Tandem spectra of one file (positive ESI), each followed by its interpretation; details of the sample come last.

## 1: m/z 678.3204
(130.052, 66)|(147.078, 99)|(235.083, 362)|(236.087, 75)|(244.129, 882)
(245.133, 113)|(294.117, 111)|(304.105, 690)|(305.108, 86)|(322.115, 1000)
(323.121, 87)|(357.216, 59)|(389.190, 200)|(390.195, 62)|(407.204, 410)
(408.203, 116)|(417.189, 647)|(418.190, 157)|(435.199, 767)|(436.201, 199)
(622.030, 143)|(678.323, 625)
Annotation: Tentative composition C29H44N9O10+. Estimated probability 0.61. Eluted at 106 s.
Fragment ions: 147.078 C5H11N2O3+; 678.323 C29H44N9O10+ (precursor)

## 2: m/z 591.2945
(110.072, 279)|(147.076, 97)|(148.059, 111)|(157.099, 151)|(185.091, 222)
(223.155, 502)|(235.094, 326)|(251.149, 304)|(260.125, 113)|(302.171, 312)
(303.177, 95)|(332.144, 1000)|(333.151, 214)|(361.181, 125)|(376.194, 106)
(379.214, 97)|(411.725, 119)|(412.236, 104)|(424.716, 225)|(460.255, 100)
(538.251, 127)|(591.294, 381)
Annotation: Low-mass fragments fit 147.076 C5H11N2O3+. No formula scored well. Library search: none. Eluted at 106 s.

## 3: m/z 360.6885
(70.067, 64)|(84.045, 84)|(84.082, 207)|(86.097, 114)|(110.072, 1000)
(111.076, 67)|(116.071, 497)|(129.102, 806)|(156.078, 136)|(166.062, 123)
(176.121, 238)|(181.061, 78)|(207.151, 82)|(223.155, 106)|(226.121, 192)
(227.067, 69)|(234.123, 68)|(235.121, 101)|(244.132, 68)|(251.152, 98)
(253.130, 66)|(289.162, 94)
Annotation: Low-mass fragments fit 116.071 C5H10NO2+, 86.097 C5H12N+, 84.082 C5H10N+, 84.045 C4H6NO+, 70.067 C4H8N+. No formula scored well. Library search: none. Eluted at 107 s.

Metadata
Organism or sample type: Akkermansia muciniphila
Acquired on: impact HD
Sample: setting: anaerobic; medium: diluted BHI; treatment: no compound mix (control); time: 48 h; extract: methanol-water (1:1); strain: ATCC BAA-835; material: bacterial culture
Data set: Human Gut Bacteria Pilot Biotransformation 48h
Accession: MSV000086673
